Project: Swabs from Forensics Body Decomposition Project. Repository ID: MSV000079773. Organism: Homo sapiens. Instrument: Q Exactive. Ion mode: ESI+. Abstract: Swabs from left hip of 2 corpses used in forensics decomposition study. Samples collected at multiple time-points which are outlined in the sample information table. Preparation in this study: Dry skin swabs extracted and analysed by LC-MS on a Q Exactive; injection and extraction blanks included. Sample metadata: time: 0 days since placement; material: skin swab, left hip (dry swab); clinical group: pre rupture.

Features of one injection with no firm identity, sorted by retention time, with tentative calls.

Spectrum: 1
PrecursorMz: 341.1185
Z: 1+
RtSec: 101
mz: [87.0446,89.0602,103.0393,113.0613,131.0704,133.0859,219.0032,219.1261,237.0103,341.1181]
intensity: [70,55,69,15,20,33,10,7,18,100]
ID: Small ions: 103.0393 C4H7O3+, 89.0602 C4H9O2+, 87.0446 C4H7O2+. Often a marker: 89.0602 (polyethylene glycol unit); isomers are possible. Candidate ion formulas, none certain: C11H21N2O10+ (71% of fragment height). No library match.

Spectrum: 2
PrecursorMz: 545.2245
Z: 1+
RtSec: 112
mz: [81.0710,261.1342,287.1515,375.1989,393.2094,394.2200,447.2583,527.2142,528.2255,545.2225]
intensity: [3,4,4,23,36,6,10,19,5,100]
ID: Mass differences fit H2O to 527.2142. Small ions: 81.0710 C6H9+. Formula: undetermined. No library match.

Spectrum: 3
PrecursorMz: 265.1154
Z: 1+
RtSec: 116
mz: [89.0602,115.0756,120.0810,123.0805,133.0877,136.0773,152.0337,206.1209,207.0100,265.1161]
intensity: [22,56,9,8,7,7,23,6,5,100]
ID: Ion C11H18N2NaO4+, likely [M+Na]+ of C11H18N2O4; structure open. Likely class: Carboxylic acids and derivatives. Another ion of the same compound would help confirm this.
Assigned peaks: 265.1161 = precursor; 152.0337 = C7H6NO3+; 123.0805 = C8H11O+; 120.0810 = C8H10N+; 115.0756 = C6H11O2+; 89.0602 = C4H9O2+

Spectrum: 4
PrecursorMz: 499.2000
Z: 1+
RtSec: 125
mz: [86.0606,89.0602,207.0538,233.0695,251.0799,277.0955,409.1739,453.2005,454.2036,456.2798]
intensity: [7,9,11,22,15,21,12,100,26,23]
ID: Small ions: 89.0602 C4H9O2+, 86.0606 C4H8NO+. Formula: undetermined. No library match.

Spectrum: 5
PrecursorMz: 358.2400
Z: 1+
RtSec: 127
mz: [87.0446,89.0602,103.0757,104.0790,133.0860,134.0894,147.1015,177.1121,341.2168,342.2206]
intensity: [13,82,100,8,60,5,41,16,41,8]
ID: Small ions: 89.0602 C4H9O2+, 87.0446 C4H7O2+. Often a marker: 89.0602 (polyethylene glycol unit); isomers are possible. Formula: undetermined. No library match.

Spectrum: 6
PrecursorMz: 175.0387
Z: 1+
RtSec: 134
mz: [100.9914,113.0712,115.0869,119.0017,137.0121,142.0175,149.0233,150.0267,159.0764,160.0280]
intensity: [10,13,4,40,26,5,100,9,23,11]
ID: Ion formula probably C10H7O3+. Some main peaks are unassigned, so the spectrum may be mixed.

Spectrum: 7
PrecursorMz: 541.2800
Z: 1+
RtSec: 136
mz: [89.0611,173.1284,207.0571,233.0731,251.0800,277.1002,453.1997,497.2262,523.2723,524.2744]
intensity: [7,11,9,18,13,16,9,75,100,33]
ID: Ion formula probably C22H46NaO13+. Another ion of the same compound would help confirm this.

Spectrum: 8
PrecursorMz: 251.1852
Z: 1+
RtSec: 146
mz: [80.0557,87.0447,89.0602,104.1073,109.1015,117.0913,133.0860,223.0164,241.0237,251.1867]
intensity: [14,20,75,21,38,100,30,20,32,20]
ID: Small ions: 104.1073 C5H14NO+, 89.0602 C4H9O2+. Often a marker: 104.1073 (choline), 89.0602 (polyethylene glycol unit); isomers are possible. Formula: undetermined. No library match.

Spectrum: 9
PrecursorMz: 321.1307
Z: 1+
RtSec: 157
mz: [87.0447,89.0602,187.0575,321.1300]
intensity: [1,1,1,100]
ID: Ion formula probably C15H22NaO6+.
Assigned peaks: 321.1300 = precursor; 187.0575 = C6H12NaO5+; 89.0602 = C4H9O2+; 87.0447 = C4H7O2+

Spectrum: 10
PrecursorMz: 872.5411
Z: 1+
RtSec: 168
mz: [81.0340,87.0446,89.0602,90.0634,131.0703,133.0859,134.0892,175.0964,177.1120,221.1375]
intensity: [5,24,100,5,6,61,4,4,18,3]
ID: [M+NH4]+ of C38H78O20, probably OCCOCCOCCOCCOCCOCCOCCOCCOCCOCCOCCOCCOCCOCCOCCOCCOCCOCCOCCO. Likely class: Organooxygen compounds.
Possible structures for C38H78O20 [M+NH4]+ (probability): OCCOCCOCCOCCOCCOCCOCCOCCOCCOCCOCCOCCOCCOCCOCCOCCOCCOCCOCCO, p=0.72; other, p=0.28
Assigned peaks: 131.0703 = C6H11O3+; 89.0602 = C4H9O2+ (*CCOCCO); 87.0446 = C4H7O2+; 81.0340 = C5H5O+

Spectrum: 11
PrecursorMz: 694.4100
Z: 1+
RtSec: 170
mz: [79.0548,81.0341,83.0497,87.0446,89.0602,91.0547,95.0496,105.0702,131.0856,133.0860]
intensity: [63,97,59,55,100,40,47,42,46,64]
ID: Small ions: 131.0856 C10H11+, 105.0702 C8H9+, 91.0547 C7H7+, 89.0602 C4H9O2+, 87.0446 C4H7O2+, 83.0497 C5H7O+, 81.0341 C5H5O+, 79.0548 C6H7+. Often a marker: 91.0547 (benzyl or tropylium), 89.0602 (polyethylene glycol unit); isomers are possible. Candidate ion formulas, none certain: C37H61NO9P+ (100% of fragment height). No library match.

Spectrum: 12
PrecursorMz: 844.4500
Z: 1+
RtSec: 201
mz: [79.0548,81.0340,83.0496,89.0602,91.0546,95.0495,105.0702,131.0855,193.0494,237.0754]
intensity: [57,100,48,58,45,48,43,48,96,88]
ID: Small ions: 131.0855 C10H11+, 105.0702 C8H9+, 91.0546 C7H7+, 89.0602 C4H9O2+, 83.0496 C5H7O+, 81.0340 C5H5O+, 79.0548 C6H7+. Often a marker: 91.0546 (benzyl or tropylium), 89.0602 (polyethylene glycol unit); isomers are possible. Formula: undetermined. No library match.

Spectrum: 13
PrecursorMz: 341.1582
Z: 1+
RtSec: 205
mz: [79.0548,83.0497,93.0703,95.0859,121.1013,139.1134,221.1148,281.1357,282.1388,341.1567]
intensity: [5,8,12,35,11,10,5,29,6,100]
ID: Ion formula probably C15H26NaO7+. A better scan would help confirm this.
Assigned peaks: 341.1567 = precursor; 281.1357 = C13H22NaO5+; 221.1148 = C11H18NaO3+; 121.1013 = C9H13+; 95.0859 = C7H11+; 93.0703 = C7H9+; 83.0497 = C5H7O+; 79.0548 = C6H7+

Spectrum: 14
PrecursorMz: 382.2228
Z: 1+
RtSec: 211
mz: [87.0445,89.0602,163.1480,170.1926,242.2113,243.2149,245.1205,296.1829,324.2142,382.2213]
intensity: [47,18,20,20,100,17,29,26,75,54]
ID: Ion formula probably C20H32NO6+.
Assigned peaks: 382.2213 = precursor; 242.2113 = C14H28NO2+; 163.1480 = C12H19+; 89.0602 = C4H9O2+; 87.0445 = C4H7O2+

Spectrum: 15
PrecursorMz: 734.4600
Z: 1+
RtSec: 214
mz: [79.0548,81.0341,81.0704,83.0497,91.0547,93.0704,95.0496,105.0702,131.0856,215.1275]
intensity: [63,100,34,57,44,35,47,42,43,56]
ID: Small ions: 131.0856 C10H11+, 105.0702 C8H9+, 93.0704 C7H9+, 91.0547 C7H7+, 83.0497 C5H7O+, 81.0704 C6H9+, 81.0341 C5H5O+, 79.0548 C6H7+. Often a marker: 91.0547 (benzyl or tropylium); isomers are possible. Formula: undetermined. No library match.

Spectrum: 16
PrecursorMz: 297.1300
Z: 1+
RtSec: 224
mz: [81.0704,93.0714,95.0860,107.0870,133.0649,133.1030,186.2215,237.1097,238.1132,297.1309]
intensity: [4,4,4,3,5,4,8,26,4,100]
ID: Ion formula probably C13H22NaO6+. Another ion of the same compound would help confirm this.
Assigned peaks: 297.1309 = precursor; 237.1097 = C11H18NaO4+; 133.0649 = C9H9O+; 95.0860 = C7H11+; 81.0704 = C6H9+

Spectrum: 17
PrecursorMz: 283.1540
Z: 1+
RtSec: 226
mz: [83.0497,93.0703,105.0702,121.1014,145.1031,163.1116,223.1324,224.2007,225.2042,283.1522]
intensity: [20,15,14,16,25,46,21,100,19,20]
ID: Ion C15H23O5+, likely [M+H]+ of C15H22O5; structure open. Some main peaks are unassigned, so the spectrum may be mixed.

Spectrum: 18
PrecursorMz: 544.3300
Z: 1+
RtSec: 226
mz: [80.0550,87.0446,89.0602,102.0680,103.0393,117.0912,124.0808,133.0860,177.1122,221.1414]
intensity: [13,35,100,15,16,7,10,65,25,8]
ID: Small ions: 103.0393 C4H7O3+, 89.0602 C4H9O2+, 87.0446 C4H7O2+. Often a marker: 89.0602 (polyethylene glycol unit); isomers are possible. Formula: undetermined. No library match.

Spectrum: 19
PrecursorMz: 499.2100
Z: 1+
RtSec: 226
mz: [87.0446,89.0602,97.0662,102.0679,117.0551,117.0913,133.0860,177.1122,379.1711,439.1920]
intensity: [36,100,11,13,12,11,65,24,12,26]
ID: Small ions: 117.0551 C5H9O3+, 89.0602 C4H9O2+, 87.0446 C4H7O2+. Often a marker: 89.0602 (polyethylene glycol unit); isomers are possible. Formula: undetermined. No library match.

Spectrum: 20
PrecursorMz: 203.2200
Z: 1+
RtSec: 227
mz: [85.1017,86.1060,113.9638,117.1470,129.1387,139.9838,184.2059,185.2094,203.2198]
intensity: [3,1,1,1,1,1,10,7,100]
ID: Mass differences fit H2O to 185.2094. Formula: undetermined. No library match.

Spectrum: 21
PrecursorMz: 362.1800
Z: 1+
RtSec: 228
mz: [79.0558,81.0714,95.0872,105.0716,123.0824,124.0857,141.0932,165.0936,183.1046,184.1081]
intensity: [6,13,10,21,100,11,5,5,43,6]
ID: The ion is C16H28NO8+. Another ion of the same compound would help confirm this. Some main peaks are unassigned, so the spectrum may be mixed.

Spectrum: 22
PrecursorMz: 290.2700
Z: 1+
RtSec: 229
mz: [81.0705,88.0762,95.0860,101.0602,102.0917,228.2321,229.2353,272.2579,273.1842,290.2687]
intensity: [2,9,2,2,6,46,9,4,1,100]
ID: Ion C16H36NO3+, likely [M+H]+ of C16H35NO3; structure open.
Possible structures for C16H35NO3 [M+H]+ (probability): N,N-bis(2-hydroxyethyl)dodecan-1-amine oxide, CCCCCCCCCCCC[N+]([O-])(CCO)CCO, p=0.23; 2-[decyl-[2-(2-hydroxyethoxy)ethyl]amino]ethanol, CCCCCCCCCCN(CCO)CCOCCO, p=0.21; 1-[bis(2-hydroxyethyl)amino]dodecan-2-ol, CCCCCCCCCCC(O)CN(CCO)CCO, p=0.05; other, p=0.51
Assigned peaks: 290.2687 = precursor; 272.2579 = C16H34NO2+; 228.2321 = C14H30NO+; 102.0917 = C5H12NO+; 95.0860 = C7H11+; 88.0762 = C4H10NO+

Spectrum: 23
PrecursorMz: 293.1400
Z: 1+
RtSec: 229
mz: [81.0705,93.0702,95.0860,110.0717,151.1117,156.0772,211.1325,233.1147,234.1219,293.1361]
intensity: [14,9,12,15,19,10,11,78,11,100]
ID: Small ions: 95.0860 C7H11+, 93.0702 C7H9+, 81.0705 C6H9+. Formula: undetermined. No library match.

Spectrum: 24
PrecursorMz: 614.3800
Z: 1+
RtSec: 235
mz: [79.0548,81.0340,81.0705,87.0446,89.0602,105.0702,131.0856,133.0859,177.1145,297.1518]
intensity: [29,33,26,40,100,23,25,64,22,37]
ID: Small ions: 131.0856 C10H11+, 105.0702 C8H9+, 89.0602 C4H9O2+, 87.0446 C4H7O2+, 81.0705 C6H9+, 81.0340 C5H5O+, 79.0548 C6H7+. Often a marker: 89.0602 (polyethylene glycol unit); isomers are possible. Candidate ion formulas, none certain: C32H57NO8P+ (100% of fragment height). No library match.

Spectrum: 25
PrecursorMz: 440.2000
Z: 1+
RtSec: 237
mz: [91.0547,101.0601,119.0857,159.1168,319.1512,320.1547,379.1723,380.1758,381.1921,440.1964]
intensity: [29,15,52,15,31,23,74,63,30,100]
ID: Ion formula probably C20H32NaO9+. The selected precursor is its M+1 isotope peak.

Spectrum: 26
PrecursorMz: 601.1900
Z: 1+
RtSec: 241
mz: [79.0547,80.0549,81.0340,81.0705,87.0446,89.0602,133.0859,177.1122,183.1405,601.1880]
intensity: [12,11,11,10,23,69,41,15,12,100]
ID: Small ions: 89.0602 C4H9O2+, 87.0446 C4H7O2+, 81.0705 C6H9+, 81.0340 C5H5O+, 79.0547 C6H7+. Often a marker: 89.0602 (polyethylene glycol unit); isomers are possible. Formula: undetermined. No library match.

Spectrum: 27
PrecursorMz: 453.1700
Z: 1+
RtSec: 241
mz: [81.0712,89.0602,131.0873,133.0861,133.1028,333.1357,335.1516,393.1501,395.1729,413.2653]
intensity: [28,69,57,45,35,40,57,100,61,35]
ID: Ion C20H30NaO10+, likely [M+Na]+ of C20H30O10; structure open.
Possible structures for C20H30O10 [M+Na]+ (probability): CC(=O)OC(C)CC(CC(CC1CC(OC(C)=O)CC(=O)O1)OC(C)=O)OC(C)=O, p=0.22; other, p=0.78
Assigned peaks: 395.1729 = C20H27O8+; 393.1501 = C18H26NaO8+; 335.1516 = C18H23O6+; 333.1357 = C18H21O6+; 89.0602 = C4H9O2+

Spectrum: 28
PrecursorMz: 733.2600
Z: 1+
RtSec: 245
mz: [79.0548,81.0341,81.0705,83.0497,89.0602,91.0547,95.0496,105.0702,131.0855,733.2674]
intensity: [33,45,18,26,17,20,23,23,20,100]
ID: Small ions: 131.0855 C10H11+, 105.0702 C8H9+, 91.0547 C7H7+, 89.0602 C4H9O2+, 83.0497 C5H7O+, 81.0705 C6H9+, 81.0341 C5H5O+, 79.0548 C6H7+. Often a marker: 91.0547 (benzyl or tropylium), 89.0602 (polyethylene glycol unit); isomers are possible. Formula: undetermined. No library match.

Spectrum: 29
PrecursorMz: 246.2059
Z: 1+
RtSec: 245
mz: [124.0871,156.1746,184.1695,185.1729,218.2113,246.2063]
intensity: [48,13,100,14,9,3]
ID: Ion formula probably C13H28NO3+.
Assigned peaks: 246.2063 = precursor; 218.2113 = C12H28NO2+; 184.1695 = C11H22NO+; 156.1746 = C10H22N+

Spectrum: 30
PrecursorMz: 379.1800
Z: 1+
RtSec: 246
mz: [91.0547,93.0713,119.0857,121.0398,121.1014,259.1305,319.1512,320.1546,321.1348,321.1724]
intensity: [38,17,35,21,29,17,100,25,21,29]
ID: Small ions: 121.1014 C9H13+, 119.0857 C9H11+, 91.0547 C7H7+. Often a marker: 91.0547 (benzyl or tropylium); isomers are possible. Formula: undetermined. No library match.
